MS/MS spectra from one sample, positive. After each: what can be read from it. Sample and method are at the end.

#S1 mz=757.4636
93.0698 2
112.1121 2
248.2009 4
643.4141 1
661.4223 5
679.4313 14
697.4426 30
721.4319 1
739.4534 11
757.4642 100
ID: Ion C42H65N2O10+, likely [M+H]+ of C42H64N2O10; structure open. tR 8.9 min.
Assigned peaks: 93.0698 C7H9+ | 112.1121 C7H14N+ | 248.2009 C16H26NO+ | 661.4223 C40H57N2O6+ (loss of C2H8O4) | 679.4313 C40H59N2O7+ (loss of C2H6O3) | 697.4426 C40H61N2O8+ (loss of C2H4O2) | 739.4534 C42H63N2O9+ (loss of H2O) | 757.4642 precursor
Possible structures for C42H64N2O10 [M+H]+ (probability): CNCCNCC1(O)C2OC(=O)C=C2C2C(CC3(O)C2(C)CCC2C3(O)CC3CC(C(C)C4CCCC4)CCC4C(O)CCC2(C=O)C34OC(C)=O)C1O (in silico), p=5% | CNCCNCC1(O)C2OC(=O)C=C2C2C(CC3(OC(C)=O)C2(C)CCC2C3(O)CC3CC(C(C)C4CCCC4)CCC4C(O)CCC2(C=O)C34O)C1O (in silico), p=3% | CNCCNCC1(O)C2OC(=O)C=C2C2C(CC3(O)C2(C)CCC2C3(O)CC3CC(C(C)C4CCCC4)CCC4C(OC(C)=O)CCC2(C=O)C34O)C1O (in silico), p=3% | none of these, p=89%

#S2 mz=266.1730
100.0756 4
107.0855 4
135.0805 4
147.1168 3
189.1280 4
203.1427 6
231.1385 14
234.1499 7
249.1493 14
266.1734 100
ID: Composition C13H25NNaO3+; not identified further. This ion alone may not settle the call. tR 8.2 min.

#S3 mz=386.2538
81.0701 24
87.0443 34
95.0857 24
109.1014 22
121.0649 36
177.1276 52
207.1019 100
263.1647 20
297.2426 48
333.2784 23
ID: [M+NH4]+ of C20H32O6; best candidate, uncertain: Cc1cc(CCC(=O)OCCOCCOCCO)cc(C(C)(C)C)c1O. Class: Benzene and substituted derivatives. tR 8.7 min.
Assigned peaks: 81.0701 C6H9+ | 87.0443 C4H7O2+ | 95.0857 C7H11+ | 109.1014 C8H13+ | 121.0649 C8H9O+ | 177.1276 C12H17O+ | 207.1019 C12H15O3+ (loss of C8H21NO3) | 297.2426 C18H33O3+ (loss of C2H3NO3)
Possible structures for C20H32O6 [M+NH4]+ (probability): Cc1cc(CCC(=O)OCCOCCOCCO)cc(C(C)(C)C)c1O, p=53% | none of these, p=47%

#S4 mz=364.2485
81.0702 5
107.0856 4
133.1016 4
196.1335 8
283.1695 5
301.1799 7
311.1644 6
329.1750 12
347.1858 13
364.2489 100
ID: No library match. Formula: undetermined. Low-mass fragments fit 107.0856 C8H11+, 81.0702 C6H9+. tR 8.1 min.

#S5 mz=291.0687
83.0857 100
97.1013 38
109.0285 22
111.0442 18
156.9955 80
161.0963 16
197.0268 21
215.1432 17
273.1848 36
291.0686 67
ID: Tentative composition C15H15O4S+. tR 8.5 min.
Assigned peaks: 109.0285 C6H5O2+ (loss of C9H10O2S) | 111.0442 C6H7O2+ (loss of C9H8O2S) | 156.9955 C6H5O3S+ (loss of C9H10O) | 161.0963 C11H13O+ (loss of C4H2O3S) | 197.0268 C9H9O3S+ (loss of C6H6O) | 291.0686 precursor

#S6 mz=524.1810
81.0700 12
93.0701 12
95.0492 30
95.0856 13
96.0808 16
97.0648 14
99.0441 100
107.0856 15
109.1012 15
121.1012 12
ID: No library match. Ranked ion formulas (unconfirmed): C17H34NO17+ (score 0.55, explains 100%). If right, neutral C17H33NO17, [M+H]+. Under C17H34NO17+: fragments: 109.1012 C8H13+, 107.0856 C8H11+, 99.0441 C5H7O2+, 97.0648 C6H9O+, 96.0808 C6H10N+, 95.0856 C7H11+, 95.0492 C6H7O+, 93.0701 C7H9+, 81.0700 C6H9+. tR 8.2 min.

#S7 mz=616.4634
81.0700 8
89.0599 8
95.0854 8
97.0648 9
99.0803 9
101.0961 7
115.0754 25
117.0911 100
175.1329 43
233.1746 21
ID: [M+NH4]+ of C30H62O11; probably PPG (10), CC(O)COC(C)COC(C)COC(C)COC(C)COC(C)COC(C)COC(C)COC(C)COC(C)CO or a near isomer. Class: Organooxygen compounds. tR 9.0 min.
Assigned peaks: 81.0700 C6H9+ | 89.0599 C4H9O2+ | 95.0854 C7H11+ | 97.0648 C6H9O+ | 99.0803 C6H11O+ | 101.0961 C6H13O+ | 115.0754 C6H11O2+ | 117.0911 C6H13O2+ | 175.1329 C9H19O3+ | 233.1746 C12H25O4+
Possible structures for C30H62O11 [M+NH4]+ (probability): PPG (10), CC(O)COC(C)COC(C)COC(C)COC(C)COC(C)COC(C)COC(C)COC(C)COC(C)CO, p=21% | none of these, p=79%

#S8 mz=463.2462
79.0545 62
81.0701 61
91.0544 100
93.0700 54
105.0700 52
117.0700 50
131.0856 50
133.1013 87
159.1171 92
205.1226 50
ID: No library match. Ranked ion formulas (unconfirmed): C22H40O8P+ (score 0.61, explains 100%). If right, neutral C22H39O8P, [M+H]+. Under C22H40O8P+: peaks explained: 205.1226 C13H17O2+, 159.1171 C12H15+, 131.0856 C10H11+, 117.0700 C9H9+, 105.0700 C8H9+, 93.0700 C7H9+, 91.0544 C7H7+, 81.0701 C6H9+, 79.0545 C6H7+. tR 8.3 min.

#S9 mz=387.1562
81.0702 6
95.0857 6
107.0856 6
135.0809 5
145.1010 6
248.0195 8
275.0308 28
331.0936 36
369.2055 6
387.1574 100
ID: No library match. Ranked ion formulas (unconfirmed): C21H27N2OS2+ (score 0.17, explains 91%). Losses from the precursor: C4H8 to 331.0936. Low-mass fragments fit 107.0856 C8H11+, 95.0857 C7H11+, 81.0702 C6H9+. tR 8.3 min.

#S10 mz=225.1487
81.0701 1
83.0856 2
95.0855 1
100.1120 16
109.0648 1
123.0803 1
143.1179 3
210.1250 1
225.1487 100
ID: Composition C13H21O3+; not identified further. This scan alone may not settle the call. tR 8.4 min.

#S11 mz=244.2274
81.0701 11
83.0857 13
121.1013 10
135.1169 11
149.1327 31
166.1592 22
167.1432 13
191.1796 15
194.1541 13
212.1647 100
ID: Composition C14H30NO2+; not identified further. Much of the strong signal is not assigned to this ion. tR 8.2 min.

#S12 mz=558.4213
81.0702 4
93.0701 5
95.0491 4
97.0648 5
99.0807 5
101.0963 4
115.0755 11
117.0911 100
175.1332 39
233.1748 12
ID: [M+NH4]+ of C27H56O10; best candidate, uncertain: PPG (9), CC(O)COC(C)COC(C)COC(C)COC(C)COC(C)COC(C)COC(C)COC(C)CO. Class: Organooxygen compounds. tR 8.3 min.
Assigned peaks: 81.0702 C6H9+ | 93.0701 C7H9+ | 97.0648 C6H9O+ | 99.0807 C6H11O+ | 115.0755 C6H11O2+ | 117.0911 C6H13O2+ | 175.1332 C9H19O3+ | 233.1748 C12H25O4+
Possible structures for C27H56O10 [M+NH4]+ (probability): PPG (9), CC(O)COC(C)COC(C)COC(C)COC(C)COC(C)COC(C)COC(C)COC(C)CO, p=64% | none of these, p=36%

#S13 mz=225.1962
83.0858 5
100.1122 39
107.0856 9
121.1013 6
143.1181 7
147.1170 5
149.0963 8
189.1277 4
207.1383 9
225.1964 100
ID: [M+H]+ of C13H24N2O, probably Dicyclohexylurea, O=C(NC1CCCCC1)NC1CCCCC1. tR 8.5 min.
Assigned peaks: 83.0858 C6H11+ from *C1CCCCC1 | 100.1122 C6H14N+ from *NC1CCCCC1 | 107.0856 C8H11+ (loss of C5H14N2O) | 143.1181 C7H15N2O+ from *NC(=O)NC1CCCCC1 | 147.1170 C11H15+ (loss of C2H10N2O) | 225.1964 precursor
Possible structures for C13H24N2O [M+H]+ (probability): Dicyclohexylurea, O=C(NC1CCCCC1)NC1CCCCC1, p=70% | none of these, p=30%

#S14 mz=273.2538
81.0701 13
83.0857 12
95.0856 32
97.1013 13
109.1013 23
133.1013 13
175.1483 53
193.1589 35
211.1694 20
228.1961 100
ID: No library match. Ranked ion formulas (unconfirmed): C15H33N2O2+ (score 0.17, explains 70%). Losses from the precursor: C2H7N to 228.1961. Low-mass fragments fit 109.1013 C8H13+, 97.1013 C7H13+, 95.0856 C7H11+, 83.0857 C6H11+, 81.0701 C6H9+. tR 8.0 min.

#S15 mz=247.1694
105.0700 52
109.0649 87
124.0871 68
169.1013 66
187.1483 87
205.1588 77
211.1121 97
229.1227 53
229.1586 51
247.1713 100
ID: Possibly a dimer of the ion at 124.0871. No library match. Formula: undetermined. Losses from the precursor: H2O to 229.1586, C2H2O to 205.1588, C2H4O2 to 187.1483. Low-mass fragments fit 109.0649 C7H9O+, 105.0700 C8H9+. tR 8.5 min.

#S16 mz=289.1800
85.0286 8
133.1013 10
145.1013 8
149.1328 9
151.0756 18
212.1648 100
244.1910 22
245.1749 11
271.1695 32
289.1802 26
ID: Composition C18H25O3+; not identified further. Much of the strong signal is not assigned to this ion. tR 8.1 min.

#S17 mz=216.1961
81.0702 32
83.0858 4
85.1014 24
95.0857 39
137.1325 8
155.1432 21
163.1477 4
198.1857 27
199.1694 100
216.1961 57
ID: [M+H]+ of C12H25NO2; a weak lead is NAE 10:0, CCCCCCCCCC(=O)NCCO or something close to it. Class: Organonitrogen compounds. tR 8.3 min.
Assigned peaks: 81.0702 C6H9+ (loss of C6H17NO2) | 85.1014 C6H13+ (loss of C6H13NO2) | 95.0857 C7H11+ (loss of C5H15NO2) | 137.1325 C10H17+ (loss of C2H9NO2) | 155.1432 C10H19O+ (loss of C2H7NO) | 198.1857 C12H24NO+ (loss of H2O) | 199.1694 C12H23O2+ (loss of NH3) | 216.1961 precursor
Possible structures for C12H25NO2 [M+H]+ (probability): NAE 10:0, CCCCCCCCCC(=O)NCCO, p=39% | 2-aminoethyl decanoate, CCCCCCCCCC(=O)OCCN, p=7% | none of these, p=54%

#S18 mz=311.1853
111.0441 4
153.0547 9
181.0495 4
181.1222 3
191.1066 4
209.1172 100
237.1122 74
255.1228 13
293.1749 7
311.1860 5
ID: Tentative composition C17H27O5+. tR 9.1 min.
Assigned peaks: 111.0441 C6H7O2+ | 153.0547 C8H9O3+ (loss of C9H18O2) | 181.0495 C9H9O4+ (loss of C8H18O) | 191.1066 C12H15O2+ (loss of C5H12O3) | 209.1172 C12H17O3+ (loss of C5H10O2) | 237.1122 C13H17O4+ (loss of C4H10O) | 255.1228 C13H19O5+ (loss of C4H8) | 293.1749 C17H25O4+ (loss of H2O) | 311.1860 precursor

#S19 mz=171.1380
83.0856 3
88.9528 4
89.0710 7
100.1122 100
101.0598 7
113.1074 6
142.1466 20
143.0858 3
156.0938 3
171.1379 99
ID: Ion C10H19O2+, likely [M+H]+ of C10H18O2; structure open. Much of the strong signal is not assigned to this ion. tR 8.5 min.

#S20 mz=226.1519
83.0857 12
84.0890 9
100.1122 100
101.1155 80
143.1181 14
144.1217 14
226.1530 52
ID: Composition C13H21O3+; not identified further. The selected precursor is its M+1 isotope peak. tR 8.5 min.

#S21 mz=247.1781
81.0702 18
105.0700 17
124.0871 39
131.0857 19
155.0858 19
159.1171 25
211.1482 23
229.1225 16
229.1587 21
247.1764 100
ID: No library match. Formula: undetermined. Low-mass fragments fit 81.0702 C6H9+. tR 8.4 min.

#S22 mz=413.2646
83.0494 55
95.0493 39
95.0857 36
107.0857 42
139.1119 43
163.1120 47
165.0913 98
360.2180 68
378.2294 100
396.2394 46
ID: Ion C21H37N2O6+, likely [M+NH4]+ of C21H33NO6; structure open. tR 8.1 min.
Assigned peaks: 83.0494 C5H7O+ | 95.0493 C6H7O+ | 95.0857 C7H11+ | 107.0857 C8H11+ | 139.1119 C9H15O+ | 163.1120 C11H15O+ | 165.0913 C10H13O2+ | 360.2180 C21H30NO4+ (loss of 2 H2O + NH3) | 396.2394 C21H34NO6+ (loss of NH3)

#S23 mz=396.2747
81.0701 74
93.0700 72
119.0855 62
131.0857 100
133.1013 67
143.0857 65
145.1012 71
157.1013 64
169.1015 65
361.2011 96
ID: Ion C22H38NO5+, likely [M+NH4]+ of C22H34O5; structure open. tR 8.3 min.
Assigned peaks: 81.0701 C6H9+ | 93.0700 C7H9+ | 119.0855 C9H11+ | 131.0857 C10H11+ | 143.0857 C11H11+ | 157.1013 C12H13+ | 169.1015 C13H13+

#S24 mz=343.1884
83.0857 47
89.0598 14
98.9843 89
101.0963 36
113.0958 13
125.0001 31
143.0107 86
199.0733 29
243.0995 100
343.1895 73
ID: [M+H]+ of C14H31O7P; best candidate, uncertain: bis(2-butoxyethyl) 2-hydroxyethyl phosphate, CCCCOCCOP(=O)(OCCO)OCCOCCCC. Class: Organic phosphoric acids and derivatives. tR 8.1 min.
Assigned peaks: 83.0857 C6H11+ | 89.0598 C4H9O2+ | 98.9843 H4O4P+ | 101.0963 C6H13O+ | 113.0958 C7H13O+ | 125.0001 C2H6O4P+ | 143.0107 C2H8O5P+ | 199.0733 C6H16O5P+ (loss of C8H16O2) | 243.0995 C8H20O6P+ (loss of C6H12O) | 343.1895 precursor
Possible structures for C14H31O7P [M+H]+ (probability): bis(2-butoxyethyl) 2-hydroxyethyl phosphate, CCCCOCCOP(=O)(OCCO)OCCOCCCC, p=57% | CCCCOCCOCCOP(=O)(O)OCCOCCCC (in silico), p=5% | none of these, p=38%

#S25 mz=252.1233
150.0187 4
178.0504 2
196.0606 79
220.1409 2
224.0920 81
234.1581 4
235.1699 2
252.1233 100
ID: [M+H]+ of C13H17NO4, probably CCOC(=O)c1cc(C(=O)OCC)c(C)nc1C. Class: Pyridines and derivatives. tR 8.9 min.
Assigned peaks: 150.0187 C7H4NO3+ (loss of C6H14O) | 196.0606 C9H10NO4+ (loss of C4H8) | 224.0920 C11H14NO4+ (loss of C2H4) | 252.1233 precursor
Possible structures for C13H17NO4 [M+H]+ (probability): CCOC(=O)c1cc(C(=O)OCC)c(C)nc1C, p=72% | diethyl 2-ethylpyridine-3,5-dicarboxylate, CCOC(=O)c1cnc(CC)c(C(=O)OCC)c1, p=8% | none of these, p=20%

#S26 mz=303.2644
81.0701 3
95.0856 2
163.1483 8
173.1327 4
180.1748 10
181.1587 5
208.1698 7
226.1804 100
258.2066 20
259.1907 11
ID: Tentative composition C16H35N2O3+. tR 9.0 min.
Assigned peaks: 163.1483 C12H19+ (loss of C4H16N2O3) | 208.1698 C13H22NO+ (loss of C3H13NO2) | 226.1804 C13H24NO2+ (loss of C3H11NO) | 258.2066 C14H28NO3+ (loss of C2H7N)

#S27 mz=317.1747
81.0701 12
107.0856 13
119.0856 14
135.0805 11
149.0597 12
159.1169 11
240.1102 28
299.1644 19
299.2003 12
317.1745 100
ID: Composition C19H25O4+; not identified further. tR 9.1 min.
Assigned peaks: 81.0701 C6H9+ | 107.0856 C8H11+ | 119.0856 C9H11+ (loss of C10H14O4) | 149.0597 C9H9O2+ (loss of C10H16O2) | 159.1169 C12H15+ (loss of C7H10O4) | 299.1644 C19H23O3+ (loss of H2O) | 317.1745 precursor

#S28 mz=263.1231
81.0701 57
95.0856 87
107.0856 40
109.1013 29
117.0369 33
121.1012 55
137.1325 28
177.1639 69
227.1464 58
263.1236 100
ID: Tentative composition C13H24ClOS+. tR 8.7 min.
Assigned peaks: 81.0701 C6H9+ (loss of C7H15ClOS) | 95.0856 C7H11+ (loss of C6H13ClOS) | 107.0856 C8H11+ (loss of C5H13ClOS) | 109.1013 C8H13+ (loss of C5H11ClOS) | 117.0369 C5H9OS+ (loss of C8H15Cl) | 137.1325 C10H17+ (loss of C3H7ClOS) | 177.1639 C13H21+ (loss of H3ClOS) | 227.1464 C13H23OS+ (loss of HCl) | 263.1236 precursor

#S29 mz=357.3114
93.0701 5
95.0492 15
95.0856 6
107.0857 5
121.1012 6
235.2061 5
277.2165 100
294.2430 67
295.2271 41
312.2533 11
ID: Tentative composition C20H41N2O3+. This spectrum alone may not be enough to confirm it. Much of the strong signal is not assigned to this ion. tR 9.1 min.

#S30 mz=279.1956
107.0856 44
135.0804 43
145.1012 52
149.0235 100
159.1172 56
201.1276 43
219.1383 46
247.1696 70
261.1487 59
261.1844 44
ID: Composition C17H27O3+; not identified further. tR 9.1 min.
Assigned peaks: 107.0856 C8H11+ (loss of C9H16O3) | 159.1172 C12H15+ (loss of C5H12O3) | 201.1276 C14H17O+ (loss of C3H10O2) | 219.1383 C14H19O2+ (loss of C3H8O) | 247.1696 C16H23O2+ (loss of CH4O) | 261.1844 C17H25O2+ (loss of H2O)

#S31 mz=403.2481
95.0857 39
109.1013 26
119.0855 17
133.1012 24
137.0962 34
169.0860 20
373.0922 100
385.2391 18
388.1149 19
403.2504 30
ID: Ion C24H35O5+, likely [M+H]+ of C24H34O5; structure open. tR 8.7 min.
Assigned peaks: 95.0857 C7H11+ | 109.1013 C8H13+ | 119.0855 C9H11+ | 137.0962 C9H13O+ | 169.0860 C9H13O3+ | 403.2504 precursor

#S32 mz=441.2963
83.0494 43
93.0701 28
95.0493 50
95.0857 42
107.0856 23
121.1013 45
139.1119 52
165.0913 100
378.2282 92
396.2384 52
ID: Tentative composition C23H41N2O6+. This ion alone may not settle the call. tR 8.6 min.
Assigned peaks: 83.0494 C5H7O+ | 93.0701 C7H9+ | 95.0493 C6H7O+ | 95.0857 C7H11+ | 107.0856 C8H11+ | 139.1119 C9H15O+ | 165.0913 C10H13O2+ | 378.2282 C21H32NO5+ (loss of C2H9NO) | 396.2384 C21H34NO6+ (loss of C2H7N)

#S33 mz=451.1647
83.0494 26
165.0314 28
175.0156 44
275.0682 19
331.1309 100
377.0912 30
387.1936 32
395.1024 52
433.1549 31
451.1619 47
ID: Tentative composition C19H33O8P2+. tR 8.8 min.
Assigned peaks: 83.0494 C5H7O+ | 165.0314 C5H10O4P+ | 175.0156 C6H8O4P+ | 377.0912 C15H23O7P2+ (loss of C4H10O) | 395.1024 C15H25O8P2+ (loss of C4H8) | 433.1549 C19H31O7P2+ (loss of H2O) | 451.1619 precursor

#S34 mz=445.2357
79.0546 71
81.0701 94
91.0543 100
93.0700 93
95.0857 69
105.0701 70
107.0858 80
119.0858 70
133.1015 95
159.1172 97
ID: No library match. Ranked ion formulas (unconfirmed): C22H38O7P+ (score 0.30, explains 100%). Low-mass fragments fit 159.1172 C12H15+, 119.0858 C9H11+, 107.0858 C8H11+, 105.0701 C8H9+, 95.0857 C7H11+, 93.0700 C7H9+, 91.0543 C7H7+, 81.0701 C6H9+, 79.0546 C6H7+. tR 8.4 min.

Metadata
Source given for the study: Ocean Environmental Samples
Mass spectrometer: Q Exactive
Method: Q Exactive
Data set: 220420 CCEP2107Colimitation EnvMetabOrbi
Keywords: Ocean
